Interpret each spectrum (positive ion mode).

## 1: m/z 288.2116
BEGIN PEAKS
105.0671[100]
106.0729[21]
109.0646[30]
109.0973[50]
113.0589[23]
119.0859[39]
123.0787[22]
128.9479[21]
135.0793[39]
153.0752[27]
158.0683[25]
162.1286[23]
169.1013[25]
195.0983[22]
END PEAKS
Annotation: Not annotated. Elutes at 1735 s.

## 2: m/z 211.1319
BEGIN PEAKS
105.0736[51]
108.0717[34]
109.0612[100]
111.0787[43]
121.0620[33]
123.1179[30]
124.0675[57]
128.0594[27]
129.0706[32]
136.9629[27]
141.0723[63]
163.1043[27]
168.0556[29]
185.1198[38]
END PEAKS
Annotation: Not annotated. Elutes at 1763 s.

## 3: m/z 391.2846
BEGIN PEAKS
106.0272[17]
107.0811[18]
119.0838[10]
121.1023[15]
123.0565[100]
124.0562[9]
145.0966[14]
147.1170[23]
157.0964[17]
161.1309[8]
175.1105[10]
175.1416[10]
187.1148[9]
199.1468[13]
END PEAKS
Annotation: Likely formula C24H38O4 ([M+H]+, ion C24H39O4+). Much of the strong signal is not assigned to this ion. Elutes at 1761 s.

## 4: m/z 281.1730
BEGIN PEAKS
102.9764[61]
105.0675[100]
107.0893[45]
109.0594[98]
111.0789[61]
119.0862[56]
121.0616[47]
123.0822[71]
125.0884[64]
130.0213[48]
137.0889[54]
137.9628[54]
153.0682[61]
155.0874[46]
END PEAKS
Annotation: Ion formula probably C14H26NaO4+. Much of the strong signal is not assigned to this ion. Elutes at 1722 s.

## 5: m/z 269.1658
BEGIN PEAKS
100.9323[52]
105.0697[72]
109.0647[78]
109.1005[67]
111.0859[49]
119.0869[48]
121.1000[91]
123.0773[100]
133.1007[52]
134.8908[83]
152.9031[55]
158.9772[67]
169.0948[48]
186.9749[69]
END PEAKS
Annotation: Low-mass fragments fit 133.1007 C10H13+, 109.1005 C8H13+, 105.0697 C8H9+. Elutes at 1714 s.

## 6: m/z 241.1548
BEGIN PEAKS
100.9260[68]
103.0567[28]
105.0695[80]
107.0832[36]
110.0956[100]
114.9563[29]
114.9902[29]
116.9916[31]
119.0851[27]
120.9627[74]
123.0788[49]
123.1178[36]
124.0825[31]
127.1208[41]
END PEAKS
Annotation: Ion formula probably C12H21N2O3+. This scan alone may not settle the call. Much of the strong signal is not assigned to this ion. Elutes at 1733 s.

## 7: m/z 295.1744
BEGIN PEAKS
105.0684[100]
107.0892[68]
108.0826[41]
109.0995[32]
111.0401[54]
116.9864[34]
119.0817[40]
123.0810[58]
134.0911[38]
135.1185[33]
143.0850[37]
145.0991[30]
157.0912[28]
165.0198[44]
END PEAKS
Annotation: Unknown. Elutes at 1762 s.

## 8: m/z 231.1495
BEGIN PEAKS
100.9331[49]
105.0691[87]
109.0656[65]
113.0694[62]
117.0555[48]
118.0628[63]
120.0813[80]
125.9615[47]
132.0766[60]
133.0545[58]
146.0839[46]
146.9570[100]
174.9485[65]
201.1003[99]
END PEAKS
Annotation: Ion formula probably C14H19N2O+. Much of the strong signal is not assigned to this ion. Elutes at 1711 s.

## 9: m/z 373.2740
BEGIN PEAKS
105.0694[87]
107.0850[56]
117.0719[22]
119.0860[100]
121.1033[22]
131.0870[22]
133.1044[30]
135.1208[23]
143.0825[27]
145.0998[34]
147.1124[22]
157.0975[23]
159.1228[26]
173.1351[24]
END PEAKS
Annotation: Ion formula C24H37O3+; adduct and structure open. Much of the strong signal is not assigned to this ion. Elutes at 1751 s.

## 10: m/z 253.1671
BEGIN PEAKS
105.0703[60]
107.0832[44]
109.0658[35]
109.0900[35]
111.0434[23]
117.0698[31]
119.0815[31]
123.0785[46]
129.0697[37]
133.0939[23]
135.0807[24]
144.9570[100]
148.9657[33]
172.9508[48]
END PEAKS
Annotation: Low-mass fragments fit 129.0697 C10H9+, 119.0815 C4H11N2O2+, 117.0698 C9H9+, 105.0703 C8H9+. Elutes at 1734 s.

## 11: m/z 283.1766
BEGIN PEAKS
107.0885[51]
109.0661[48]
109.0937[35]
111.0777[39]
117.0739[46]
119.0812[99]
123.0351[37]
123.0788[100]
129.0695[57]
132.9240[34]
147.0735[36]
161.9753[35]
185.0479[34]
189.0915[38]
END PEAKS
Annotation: Low-mass fragments fit 129.0695 C10H9+, 119.0812 C4H11N2O2+. Elutes at 1708 s.

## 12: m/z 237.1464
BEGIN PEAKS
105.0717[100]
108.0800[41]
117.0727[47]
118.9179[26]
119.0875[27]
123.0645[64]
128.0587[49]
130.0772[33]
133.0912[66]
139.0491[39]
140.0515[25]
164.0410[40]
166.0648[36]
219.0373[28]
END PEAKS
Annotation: No annotation. Elutes at 1739 s.

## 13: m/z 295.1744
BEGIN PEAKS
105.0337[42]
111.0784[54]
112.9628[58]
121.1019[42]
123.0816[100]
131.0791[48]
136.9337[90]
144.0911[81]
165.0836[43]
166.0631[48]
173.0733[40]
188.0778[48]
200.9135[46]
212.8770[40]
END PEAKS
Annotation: Low-mass fragments fit 121.1019 C9H13+. Elutes at 1721 s.

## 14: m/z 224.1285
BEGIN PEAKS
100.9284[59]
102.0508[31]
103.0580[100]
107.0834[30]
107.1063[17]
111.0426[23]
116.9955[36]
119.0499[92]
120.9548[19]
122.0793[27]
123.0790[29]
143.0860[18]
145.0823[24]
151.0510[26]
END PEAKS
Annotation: Ion formula probably C12H18NO3+. Much of the strong signal is not assigned to this ion. Elutes at 1756 s.

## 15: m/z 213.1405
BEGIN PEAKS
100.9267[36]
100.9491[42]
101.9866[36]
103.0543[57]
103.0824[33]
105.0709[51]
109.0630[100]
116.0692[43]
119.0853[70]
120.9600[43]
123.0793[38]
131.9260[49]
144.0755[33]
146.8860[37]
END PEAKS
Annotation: Low-mass fragments fit 105.0709 C8H9+, 103.0543 C8H7+. Elutes at 1726 s.

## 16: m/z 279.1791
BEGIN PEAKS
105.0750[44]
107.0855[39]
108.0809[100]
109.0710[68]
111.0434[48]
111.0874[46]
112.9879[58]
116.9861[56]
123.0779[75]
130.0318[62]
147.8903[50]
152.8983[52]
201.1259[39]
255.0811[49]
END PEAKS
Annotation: Low-mass fragments fit 108.0809 C7H10N+, 107.0855 C8H11+. Elutes at 1725 s.

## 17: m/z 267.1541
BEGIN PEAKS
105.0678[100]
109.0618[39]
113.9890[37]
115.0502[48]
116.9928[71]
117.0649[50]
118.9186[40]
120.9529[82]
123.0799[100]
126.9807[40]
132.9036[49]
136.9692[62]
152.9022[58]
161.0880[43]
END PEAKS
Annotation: Low-mass fragments fit 117.0649 C4H9N2O2+. Elutes at 1738 s.

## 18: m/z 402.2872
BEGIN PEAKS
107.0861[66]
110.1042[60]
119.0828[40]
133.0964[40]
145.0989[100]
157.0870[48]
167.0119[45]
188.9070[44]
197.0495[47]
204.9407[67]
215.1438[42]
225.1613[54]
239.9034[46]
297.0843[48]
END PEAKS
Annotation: Low-mass fragments fit 157.0870 C8H13O3+, 133.0964 C5H13N2O2+, 107.0861 C8H11+. Elutes at 1744 s.

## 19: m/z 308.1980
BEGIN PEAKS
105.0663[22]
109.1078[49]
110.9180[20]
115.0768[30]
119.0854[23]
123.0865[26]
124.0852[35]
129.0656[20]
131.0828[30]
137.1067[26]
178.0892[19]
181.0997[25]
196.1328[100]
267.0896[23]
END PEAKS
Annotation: Low-mass fragments fit 137.1067 C8H13N2+, 129.0656 C5H9N2O2+, 119.0854 C9H11+. Elutes at 1709 s.

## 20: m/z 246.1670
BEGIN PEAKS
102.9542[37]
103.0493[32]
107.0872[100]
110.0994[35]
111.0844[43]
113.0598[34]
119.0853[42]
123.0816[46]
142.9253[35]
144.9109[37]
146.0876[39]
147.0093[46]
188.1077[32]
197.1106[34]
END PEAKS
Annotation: No confident match or formula. Elutes at 1750 s.

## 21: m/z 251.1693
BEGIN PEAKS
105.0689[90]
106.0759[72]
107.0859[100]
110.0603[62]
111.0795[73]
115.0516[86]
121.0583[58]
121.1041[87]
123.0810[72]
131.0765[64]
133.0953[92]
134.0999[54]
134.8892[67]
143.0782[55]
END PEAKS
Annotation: No annotation. Elutes at 1752 s.

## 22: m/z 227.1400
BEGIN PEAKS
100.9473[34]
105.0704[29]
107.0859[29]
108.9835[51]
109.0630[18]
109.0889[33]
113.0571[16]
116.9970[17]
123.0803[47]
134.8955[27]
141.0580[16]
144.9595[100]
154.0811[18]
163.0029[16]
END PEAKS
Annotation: Low-mass fragments fit 107.0859 C8H11+, 105.0704 C8H9+. Elutes at 1743 s.

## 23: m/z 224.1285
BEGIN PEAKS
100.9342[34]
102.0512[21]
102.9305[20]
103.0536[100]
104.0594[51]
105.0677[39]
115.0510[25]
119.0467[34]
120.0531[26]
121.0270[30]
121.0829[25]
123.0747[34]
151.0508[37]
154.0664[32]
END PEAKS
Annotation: Ion formula probably C12H18NO3+. Much of the strong signal is not assigned to this ion. Elutes at 1729 s.

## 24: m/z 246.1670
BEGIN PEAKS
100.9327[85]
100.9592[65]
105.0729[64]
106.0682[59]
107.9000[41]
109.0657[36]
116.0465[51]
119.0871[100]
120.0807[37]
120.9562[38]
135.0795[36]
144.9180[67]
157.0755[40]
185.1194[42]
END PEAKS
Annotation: Not annotated. Elutes at 1717 s.

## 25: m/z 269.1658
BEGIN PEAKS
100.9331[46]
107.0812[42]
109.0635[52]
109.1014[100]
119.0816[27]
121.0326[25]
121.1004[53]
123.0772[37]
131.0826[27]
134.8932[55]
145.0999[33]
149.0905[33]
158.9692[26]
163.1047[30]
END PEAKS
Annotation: Ion formula probably C17H21N2O+. Much of the strong signal is not assigned to this ion. Elutes at 1753 s.

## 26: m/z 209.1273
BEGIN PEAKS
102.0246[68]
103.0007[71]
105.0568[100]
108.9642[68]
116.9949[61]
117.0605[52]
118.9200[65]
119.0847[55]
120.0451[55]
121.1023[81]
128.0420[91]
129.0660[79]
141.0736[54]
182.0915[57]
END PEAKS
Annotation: Unknown. Elutes at 1718 s.

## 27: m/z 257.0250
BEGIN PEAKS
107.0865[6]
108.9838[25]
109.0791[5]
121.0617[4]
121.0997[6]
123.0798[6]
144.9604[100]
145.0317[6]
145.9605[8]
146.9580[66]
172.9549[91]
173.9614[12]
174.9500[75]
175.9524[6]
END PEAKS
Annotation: Likely inorganic or metal-containing ion. Elutes at 1757 s.

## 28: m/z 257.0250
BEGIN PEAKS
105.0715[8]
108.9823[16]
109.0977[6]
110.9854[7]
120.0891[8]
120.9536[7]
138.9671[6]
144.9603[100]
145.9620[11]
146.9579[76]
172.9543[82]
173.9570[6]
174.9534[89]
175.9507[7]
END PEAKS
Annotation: Likely inorganic or metal-containing ion. Elutes at 1731 s.

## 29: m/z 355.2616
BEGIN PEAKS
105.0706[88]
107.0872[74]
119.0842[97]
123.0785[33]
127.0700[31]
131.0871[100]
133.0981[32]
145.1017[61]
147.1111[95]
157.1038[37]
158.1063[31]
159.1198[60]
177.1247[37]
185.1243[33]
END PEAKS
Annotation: Ion formula probably C24H35O2+. This scan alone may not settle the call. Much of the strong signal is not assigned to this ion. Elutes at 1758 s.

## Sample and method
Listed for the study as a whole: rat, mouse
Mass spectrometer: 6530 QTOF/MS
Preparation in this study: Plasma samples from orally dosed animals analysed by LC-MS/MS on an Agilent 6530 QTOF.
Material: plasma
Time: 2 h
Project: sildenafil oral dosing in vivo data at rat, mouse
Repository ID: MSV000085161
